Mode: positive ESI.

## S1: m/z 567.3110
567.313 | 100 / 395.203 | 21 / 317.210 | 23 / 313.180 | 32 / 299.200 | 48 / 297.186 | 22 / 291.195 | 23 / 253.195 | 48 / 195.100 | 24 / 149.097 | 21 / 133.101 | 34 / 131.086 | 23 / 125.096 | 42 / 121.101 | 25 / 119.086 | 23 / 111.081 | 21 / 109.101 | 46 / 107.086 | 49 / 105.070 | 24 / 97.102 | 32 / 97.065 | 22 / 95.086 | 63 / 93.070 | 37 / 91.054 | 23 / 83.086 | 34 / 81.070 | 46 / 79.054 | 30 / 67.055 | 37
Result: Fragments with one fitting formula: 149.097 C10H13O+, 133.101 C10H13+, 131.086 C10H11+, 125.096 C8H13O+, 121.101 C9H13+, 119.086 C9H11+, 109.101 C8H13+, 107.086 C8H11+, 105.070 C8H9+, 97.102 C7H13+, 97.065 C6H9O+, 95.086 C7H11+, 93.070 C7H9+, 91.054 C7H7+, 83.086 C6H11+, 81.070 C6H9+, 79.054 C6H7+, 67.055 C5H7+. Commonly read as 91.054 (benzyl or tropylium), though other structures fit. Candidate ion formulas, none certain: C37H43O5+ (score 0.26, explains 96%). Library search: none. RT 4.9 min.

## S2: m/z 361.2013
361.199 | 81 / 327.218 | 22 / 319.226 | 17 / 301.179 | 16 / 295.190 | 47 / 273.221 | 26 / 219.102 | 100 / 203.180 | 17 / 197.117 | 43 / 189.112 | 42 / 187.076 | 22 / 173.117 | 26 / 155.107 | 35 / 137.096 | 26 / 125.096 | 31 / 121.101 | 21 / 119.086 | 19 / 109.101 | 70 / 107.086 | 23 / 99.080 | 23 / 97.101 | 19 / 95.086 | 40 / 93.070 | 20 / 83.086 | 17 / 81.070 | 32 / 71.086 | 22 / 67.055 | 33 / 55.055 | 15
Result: Candidate ion formulas, none certain: C21H29O5+ (score 0.68, explains 96%). If C21H29O5+: main product ions: 301.179 C19H25O3+, 295.190 C17H27O4+, 273.221 C19H29O+, 219.102 C13H15O3+, 203.180 C15H23+, 197.117 C11H17O3+, 189.112 C9H17O4+, 187.076 C12H11O2+, 173.117 C9H17O3+, 155.107 C9H15O2+, 137.096 C9H13O+, 125.096 C8H13O+, 121.101 C9H13+, 119.086 C9H11+, 109.101 C8H13+, 107.086 C8H11+, 99.080 C6H11O+, 97.101 C7H13+, 95.086 C7H11+, 93.070 C7H9+, 83.086 C6H11+, 81.070 C6H9+, 71.086 C5H11+, 67.055 C5H7+, 55.055 C4H7+. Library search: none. RT 4.9 min.

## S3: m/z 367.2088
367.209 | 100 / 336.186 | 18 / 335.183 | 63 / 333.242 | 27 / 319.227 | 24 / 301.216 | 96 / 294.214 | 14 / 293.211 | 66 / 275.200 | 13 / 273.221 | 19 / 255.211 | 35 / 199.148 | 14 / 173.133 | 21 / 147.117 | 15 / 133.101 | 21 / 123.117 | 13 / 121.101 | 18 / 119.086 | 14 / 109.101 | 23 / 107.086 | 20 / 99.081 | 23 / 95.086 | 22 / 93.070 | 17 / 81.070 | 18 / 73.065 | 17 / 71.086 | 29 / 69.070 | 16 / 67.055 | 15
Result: Best ion formula, uncertain: C18H32NaO6+. The call may need more than this one scan. Confidence 0.61. RT 4.9 min.
Peaks: 67.055 = C5H7+ | 69.070 = C5H9+ | 71.086 = C5H11+ | 73.065 = C4H9O+ | 81.070 = C6H9+ | 93.070 = C7H9+ | 95.086 = C7H11+ | 99.081 = C6H11O+ | 107.086 = C8H11+ | 109.101 = C8H13+ | 119.086 = C9H11+ | 121.101 = C9H13+ | 123.117 = C9H15+ | 133.101 = C10H13+ | 147.117 = C11H15+ | 173.133 = C13H17+ | 199.148 = C15H19+ | 275.200 = C18H27O2+ (loss of H5NaO4) | 293.211 = C18H29O3+ (loss of H3NaO3) | 335.183 = C17H28NaO5+ (loss of CH4O) | 367.209 = C18H32NaO6+ precursor

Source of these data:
Instrument: Q Exactive
Material: bedding
Run type: medium control
Study: ONR RatStudy
